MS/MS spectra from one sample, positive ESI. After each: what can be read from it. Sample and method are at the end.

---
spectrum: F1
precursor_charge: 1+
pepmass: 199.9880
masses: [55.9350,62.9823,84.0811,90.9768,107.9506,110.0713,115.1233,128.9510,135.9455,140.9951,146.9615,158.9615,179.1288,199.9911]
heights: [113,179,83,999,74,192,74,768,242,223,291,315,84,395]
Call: Reads as inorganic or metal-containing ion. (p = 0.80). RT 0.6 min.

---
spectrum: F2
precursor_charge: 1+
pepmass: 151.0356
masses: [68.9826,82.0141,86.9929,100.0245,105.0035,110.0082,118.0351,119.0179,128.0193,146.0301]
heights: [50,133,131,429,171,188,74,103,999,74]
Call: Probably not a sample metabolite as such: magnesium adduct ion, MgC5H7N2O2+. (p = 0.79). RT 0.6 min.

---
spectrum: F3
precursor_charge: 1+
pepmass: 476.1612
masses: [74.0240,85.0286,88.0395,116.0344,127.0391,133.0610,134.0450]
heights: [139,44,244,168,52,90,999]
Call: Ranked ion formulas (unconfirmed): C29H22N3O4+ (score 0.59, explains 100%). The first would be C29H21N3O4 as [M+H]+. Assuming C29H22N3O4+: peaks explained: 134.0450 C4H8NO4+, 133.0610 C4H9N2O3+, 127.0391 C6H7O3+, 116.0344 C4H6NO3+, 88.0395 C3H6NO2+, 85.0286 C4H5O2+, 74.0240 C2H4NO2+. RT 0.6 min.

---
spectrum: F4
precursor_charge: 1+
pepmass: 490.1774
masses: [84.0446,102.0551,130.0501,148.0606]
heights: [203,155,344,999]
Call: Probably not a sample metabolite as such: magnesium adduct ion, MgC17H30N4O11+. (p = 0.56). RT 0.7 min.

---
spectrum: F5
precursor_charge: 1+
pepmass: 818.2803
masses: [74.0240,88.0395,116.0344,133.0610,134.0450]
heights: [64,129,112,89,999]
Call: Unassigned. RT 0.7 min.

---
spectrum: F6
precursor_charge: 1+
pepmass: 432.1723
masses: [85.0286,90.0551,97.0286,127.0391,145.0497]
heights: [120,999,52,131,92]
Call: Ranked ion formulas (unconfirmed): C15H30NO13+ (score 0.83, explains 100%). Assuming C15H30NO13+: peaks explained: 145.0497 C6H9O4+, 127.0391 C6H7O3+, 97.0286 C5H5O2+, 85.0286 C4H5O2+. RT 0.7 min.

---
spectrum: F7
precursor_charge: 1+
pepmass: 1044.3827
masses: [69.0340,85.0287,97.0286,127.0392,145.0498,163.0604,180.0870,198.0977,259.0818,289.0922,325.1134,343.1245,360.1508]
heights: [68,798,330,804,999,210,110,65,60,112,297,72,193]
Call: No annotation. RT 0.7 min.

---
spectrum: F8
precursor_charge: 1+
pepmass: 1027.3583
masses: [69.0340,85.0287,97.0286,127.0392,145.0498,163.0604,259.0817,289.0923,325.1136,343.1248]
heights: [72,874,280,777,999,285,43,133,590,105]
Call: Unassigned. RT 0.7 min.

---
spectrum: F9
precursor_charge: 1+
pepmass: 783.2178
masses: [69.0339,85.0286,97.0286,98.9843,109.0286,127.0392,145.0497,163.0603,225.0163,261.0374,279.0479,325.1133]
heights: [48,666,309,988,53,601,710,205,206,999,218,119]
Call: Unassigned. RT 0.7 min.

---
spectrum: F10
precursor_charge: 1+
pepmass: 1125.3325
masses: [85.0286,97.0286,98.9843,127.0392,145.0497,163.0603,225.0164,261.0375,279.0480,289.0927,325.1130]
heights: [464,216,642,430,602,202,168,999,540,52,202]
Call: Not annotated. RT 0.7 min.

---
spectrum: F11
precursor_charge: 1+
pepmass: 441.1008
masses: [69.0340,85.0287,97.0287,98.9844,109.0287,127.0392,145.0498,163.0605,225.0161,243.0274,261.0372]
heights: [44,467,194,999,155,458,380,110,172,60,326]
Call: Ion C12H26O15P+, likely [M+H]+ of C12H25O15P; structure open. (p = 0.86). RT 0.8 min.
Annotated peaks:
m/z 261.0372 C6H14O9P+ (loss of C6H12O6)
m/z 243.0274 C6H12O8P+ (loss of C6H14O7)
m/z 225.0161 C6H10O7P+
m/z 163.0605 C6H11O5+
m/z 145.0498 C6H9O4+
m/z 127.0392 C6H7O3+
m/z 109.0287 C6H5O2+
m/z 98.9844 H4O4P+
m/z 97.0287 C5H5O2+
m/z 85.0287 C4H5O2+
m/z 69.0340 C4H5O+

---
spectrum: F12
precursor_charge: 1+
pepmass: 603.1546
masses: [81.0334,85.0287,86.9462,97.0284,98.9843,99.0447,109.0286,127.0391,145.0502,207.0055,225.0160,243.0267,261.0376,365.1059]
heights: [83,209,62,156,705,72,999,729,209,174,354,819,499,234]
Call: Ranked ion formulas (unconfirmed): C23H32NaO17+ (score 0.29, explains 83%). RT 0.8 min.

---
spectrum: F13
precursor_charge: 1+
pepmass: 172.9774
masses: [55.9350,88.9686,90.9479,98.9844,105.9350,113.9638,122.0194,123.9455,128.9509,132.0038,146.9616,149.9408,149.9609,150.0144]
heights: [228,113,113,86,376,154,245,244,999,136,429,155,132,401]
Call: Reads as inorganic or metal-containing ion. (p = 0.80). RT 0.9 min.

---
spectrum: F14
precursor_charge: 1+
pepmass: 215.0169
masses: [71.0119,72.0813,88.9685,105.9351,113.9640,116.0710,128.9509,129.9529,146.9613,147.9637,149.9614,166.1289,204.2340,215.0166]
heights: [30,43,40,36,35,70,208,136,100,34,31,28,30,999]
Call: Reads as inorganic or metal-containing ion. (p = 0.65). RT 1.0 min.

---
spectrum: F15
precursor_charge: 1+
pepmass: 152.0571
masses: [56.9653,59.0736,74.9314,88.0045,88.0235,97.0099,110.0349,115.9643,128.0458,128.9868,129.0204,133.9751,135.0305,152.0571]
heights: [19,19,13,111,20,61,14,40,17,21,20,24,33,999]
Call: Ion formula C5H6N5O+; adduct and structure open. RT 1.0 min.

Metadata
Mass spectrometer: Q Exactive
Sample metadata: material: Ketchup; method: reverse phase C18, positive ESI, Q Exactive; extract: methanol-water 1:1
Project: Burger ingredients common human diet
Keywords: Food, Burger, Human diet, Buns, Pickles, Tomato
